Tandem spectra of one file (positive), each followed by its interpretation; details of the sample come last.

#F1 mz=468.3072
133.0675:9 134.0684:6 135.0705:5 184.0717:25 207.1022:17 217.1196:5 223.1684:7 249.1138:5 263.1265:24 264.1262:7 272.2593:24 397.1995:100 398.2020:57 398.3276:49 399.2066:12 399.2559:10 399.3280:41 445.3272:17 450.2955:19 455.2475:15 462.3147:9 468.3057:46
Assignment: Ion formula C22H47NO7P+; adduct and structure open. Retention time: 74 s.

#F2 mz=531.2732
117.0699:2 119.0858:100[C9H11+] 133.0643:18[C9H9O+] 135.0801:3 184.0732:5 235.1473:2 236.1617:2 243.1003:2 250.1791:6 263.1275:7[C15H19O4+] 307.1163:3 397.1993:4 408.3053:6 411.1806:5[C24H27O6+ (C9H12 lost)] 431.3834:11 444.3819:9 496.3369:9 531.2717:62[C33H39O6+ precursor]
Assignment: Best ion formula, uncertain: C33H39O6+. Another ion of the same compound would help confirm this. Retention time: 185 s.

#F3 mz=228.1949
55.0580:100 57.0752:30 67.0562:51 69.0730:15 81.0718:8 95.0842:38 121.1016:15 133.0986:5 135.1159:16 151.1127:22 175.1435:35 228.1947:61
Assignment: Ion formula C13H26NO2+; adduct and structure open. Much of the strong signal is not assigned to this ion. Retention time: 184 s.

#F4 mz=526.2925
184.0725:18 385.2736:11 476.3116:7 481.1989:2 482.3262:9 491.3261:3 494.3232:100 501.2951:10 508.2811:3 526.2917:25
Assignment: Best ion formula, uncertain: C27H45NO7P+. Much of the strong signal is not assigned to this ion. Retention time: 77 s.

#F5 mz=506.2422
147.0206:6[C5H8O3P+] 165.0306:3 279.1142:3 321.0291:33[C11H15O7P2+ (C12H27N lost)] 335.1769:7[C19H28O3P+ (C4H14NO4P lost)] 374.3033:2 377.0918:97[C15H23O7P2+ (C8H19N lost)] 433.1543:87[C19H31O7P2+ (C4H11N lost)] 443.3344:21 489.2169:100[C23H39O7P2+ (NH3 lost)] 506.2427:19[C23H42NO7P2+ precursor]
Assignment: Likely formula C23H38O7P2 ([M+NH4]+, ion C23H42NO7P2+). Retention time: 128 s.
Structure candidates for C23H38O7P2 [M+NH4]+, most likely first: CC(C)(C)c1cc(C(C)(C)C)c(OP2OCC3(CO2)COP(=O)(O)OC3)c(C(C)(C)C)c1 (in silico) (0.18) | other (0.82)

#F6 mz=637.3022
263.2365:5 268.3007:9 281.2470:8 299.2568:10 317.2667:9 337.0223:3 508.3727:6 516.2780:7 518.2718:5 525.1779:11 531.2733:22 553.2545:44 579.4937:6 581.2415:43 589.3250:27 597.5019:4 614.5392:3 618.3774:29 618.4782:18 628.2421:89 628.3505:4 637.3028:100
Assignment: Best ion formula, uncertain: C33H51O8P2+. Another ion of the same compound would help confirm this. Retention time: 172 s.

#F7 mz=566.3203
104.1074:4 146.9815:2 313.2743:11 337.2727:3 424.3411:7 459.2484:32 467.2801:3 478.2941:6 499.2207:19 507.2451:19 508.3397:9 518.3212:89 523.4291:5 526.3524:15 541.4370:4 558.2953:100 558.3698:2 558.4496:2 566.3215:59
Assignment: Ion formula C28H50NNaO7P+; adduct and structure open. This scan alone may not settle the call. Retention time: 90 s.

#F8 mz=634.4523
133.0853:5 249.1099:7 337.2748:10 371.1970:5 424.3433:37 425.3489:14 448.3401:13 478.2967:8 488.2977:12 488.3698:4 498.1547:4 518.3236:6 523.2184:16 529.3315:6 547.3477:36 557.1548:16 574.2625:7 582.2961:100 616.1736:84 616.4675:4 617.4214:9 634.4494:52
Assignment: Ion formula C33H64NO10+; adduct and structure open. This scan alone may not settle the call. Much of the strong signal is not assigned to this ion. Retention time: 80 s.

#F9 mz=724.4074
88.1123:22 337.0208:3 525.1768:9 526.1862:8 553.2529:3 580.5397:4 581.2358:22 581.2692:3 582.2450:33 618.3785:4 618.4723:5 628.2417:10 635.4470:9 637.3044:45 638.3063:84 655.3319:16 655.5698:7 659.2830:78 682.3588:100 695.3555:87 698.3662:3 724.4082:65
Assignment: Losses from the precursor: C3H6 to 682.3588. By mass alone: 88.1123 C5H14N+. Formula: undetermined. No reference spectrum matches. Retention time: 172 s.

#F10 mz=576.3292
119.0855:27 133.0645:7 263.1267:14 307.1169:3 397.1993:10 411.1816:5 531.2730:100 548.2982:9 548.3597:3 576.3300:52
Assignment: Losses from the precursor: C2H7N to 531.2730. By mass alone: 119.0855 C9H11+. Ranked ion formulas (unconfirmed): C35H46NO6+ (score 0.12, explains 90%). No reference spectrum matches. Retention time: 136 s.

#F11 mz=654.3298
337.0241:6 393.0870:7[C15H23O8P2+] 469.1181:4[C21H27O8P2+ (C12H27N lost)] 525.1797:24[C25H35O8P2+ (C8H19N lost)] 581.2411:73[C29H43O8P2+ (C4H11N lost)] 635.2674:3 637.3034:100[C33H51O8P2+ (NH3 lost)] 638.3633:4 638.5863:2 638.7426:3 638.7834:2 638.9531:8 639.1495:4 639.3389:3 654.3299:29[C33H54NO8P2+ precursor]
Assignment: Tentatively CC(C)(C)c1ccc(OP2(=O)OCC3(CO2)COP(=O)(Oc2ccc(C(C)(C)C)cc2C(C)(C)C)OC3)c(C(C)(C)C)c1 (C33H50O8P2, [M+NH4]+). Retention time: 165 s.
Structure candidates for C33H50O8P2 [M+NH4]+, most likely first: CC(C)(C)c1ccc(OP2(=O)OCC3(CO2)COP(=O)(Oc2ccc(C(C)(C)C)cc2C(C)(C)C)OC3)c(C(C)(C)C)c1 (0.63) | other (0.37)

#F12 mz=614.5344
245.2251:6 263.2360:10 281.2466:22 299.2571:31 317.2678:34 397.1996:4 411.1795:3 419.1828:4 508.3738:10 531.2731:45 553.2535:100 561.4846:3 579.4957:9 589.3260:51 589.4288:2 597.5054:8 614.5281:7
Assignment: Best ion formula, uncertain: C36H72NO6+. Much of the strong signal is not assigned to this ion. Retention time: 171 s.

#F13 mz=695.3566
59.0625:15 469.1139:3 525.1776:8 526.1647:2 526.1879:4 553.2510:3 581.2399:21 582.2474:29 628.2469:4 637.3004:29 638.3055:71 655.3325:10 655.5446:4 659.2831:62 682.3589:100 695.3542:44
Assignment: Best ion formula, uncertain: C35H57N2O8P2+. Another ion of the same compound would help confirm this. Retention time: 172 s.

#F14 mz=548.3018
119.0862:31[C9H11+] 133.0649:6[C9H9O+] 184.0730:2 263.1281:9[C15H19O4+] 307.1172:3 397.2010:9[C24H29O5+ (C9H13NO lost)] 411.1801:5[C24H27O6+ (C9H15N lost)] 473.2634:11 531.2742:100[C33H39O6+ (NH3 lost)] 532.3377:19 548.3048:25[C33H42NO6+ precursor]
Assignment: Likely formula C33H38O6 ([M+NH4]+, ion C33H42NO6+). Retention time: 126 s.

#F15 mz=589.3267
59.0631:17 244.9981:1 321.0297:2 335.1777:1 377.0915:7[C21H15NO6+•] 433.1533:29[C25H23NO6+•] 475.2702:2 478.2120:1 489.2165:3[C29H31NO6+•] 493.2115:1 531.2730:1 534.2731:15[C31H38N2O6+•] 534.3427:4 589.3270:100[C35H45N2O6+ precursor]
Assignment: Best ion formula, uncertain: C35H45N2O6+. Another ion of the same compound would help confirm this. Retention time: 128 s.

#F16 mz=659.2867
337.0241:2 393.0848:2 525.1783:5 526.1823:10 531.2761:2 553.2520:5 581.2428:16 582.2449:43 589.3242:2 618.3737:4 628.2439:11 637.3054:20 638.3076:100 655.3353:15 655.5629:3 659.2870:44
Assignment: Best ion formula, uncertain: C33H50NaO8P2+. Another ion of the same compound would help confirm this. Much of the strong signal is not assigned to this ion. Retention time: 172 s.

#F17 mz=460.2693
119.0859:57[C9H11+] 135.0805:18[C9H11O+] 281.1380:10[C15H21O5+ (C11H17NO lost)] 295.1173:2 415.2112:84[C24H31O6+ (C2H7N lost)] 453.1671:20 460.2688:100[C26H38NO6+ precursor]
Assignment: Best ion formula, uncertain: C26H38NO6+. Retention time: 45 s.

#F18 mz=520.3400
124.9993:2 184.0729:96[C5H15NO4P+] 419.1827:4 435.1571:6 457.2304:7 467.3683:2 502.3267:4[C26H49NO6P+ (H2O lost)] 516.3052:13 520.3392:100[C26H51NO7P+ precursor]
Assignment: Likely formula C26H50NO7P ([M+H]+, ion C26H51NO7P+). Likely class: Glycerophospholipids. Retention time: 71 s.

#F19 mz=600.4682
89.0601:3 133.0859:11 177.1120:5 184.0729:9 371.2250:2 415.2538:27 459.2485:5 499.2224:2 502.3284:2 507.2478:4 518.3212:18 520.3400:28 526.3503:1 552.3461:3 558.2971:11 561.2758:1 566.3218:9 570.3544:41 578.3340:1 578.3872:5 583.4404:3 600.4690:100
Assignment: Ion formula C30H66NO10+; adduct and structure open. Retention time: 90 s.

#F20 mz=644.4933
89.0604:1[C4H9O2+] 133.0859:6[C6H13O3+] 177.1116:4[C8H17O4+] 221.1375:1[C10H21O5+] 265.1627:1 283.1750:1 371.2267:1 415.2532:4[C18H39O10+] 459.2800:20[C20H43O11+ (C12H27N lost)] 518.3190:2 520.3396:2 558.2957:1 566.3166:1 570.3540:3 578.3923:1 583.4388:1 600.4666:14 617.4259:1 627.4688:2[C32H67O11+ (NH3 lost)] 634.4557:4 642.4316:1 644.4945:100[C32H70NO11+ precursor]
Assignment: Likely formula C32H66O11 ([M+NH4]+, ion C32H70NO11+). Retention time: 91 s.
Structure candidates for C32H66O11 [M+NH4]+, most likely first: CCCCCCCCCCCCOCCOCCOCCOCCOCCOCCOCCOCCOCCOCCO (0.49) | other (0.51)

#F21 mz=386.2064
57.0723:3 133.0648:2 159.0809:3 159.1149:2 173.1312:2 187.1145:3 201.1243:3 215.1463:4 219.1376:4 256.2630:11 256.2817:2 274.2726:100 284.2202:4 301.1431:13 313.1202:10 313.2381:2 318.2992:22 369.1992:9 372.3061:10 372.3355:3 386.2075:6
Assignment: Best ion formula, uncertain: C21H28N3O4+. This scan alone may not settle the call. Much of the strong signal is not assigned to this ion. Retention time: 69 s.

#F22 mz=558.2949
104.1073:3 162.9557:3 184.0728:11 354.2810:2 385.2734:18 405.1725:2 465.2252:2 467.2720:3 476.3129:8 482.3214:8 491.3173:3 491.3763:3 494.3235:96 499.2215:21[C23H41KO7P+ (C3H9N lost)] 501.2958:8[C26H46O7P+ (H4KN lost)] 508.2834:7 526.2921:43 526.3486:5 558.2963:100[C26H50KNO7P+ precursor]
Assignment: Best ion formula, uncertain: C26H50KNO7P+. Another ion of the same compound would help confirm this. Retention time: 77 s.

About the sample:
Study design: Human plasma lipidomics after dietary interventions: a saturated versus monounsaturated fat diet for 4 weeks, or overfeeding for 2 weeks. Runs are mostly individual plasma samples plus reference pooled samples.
Run type: pooled QC
Study: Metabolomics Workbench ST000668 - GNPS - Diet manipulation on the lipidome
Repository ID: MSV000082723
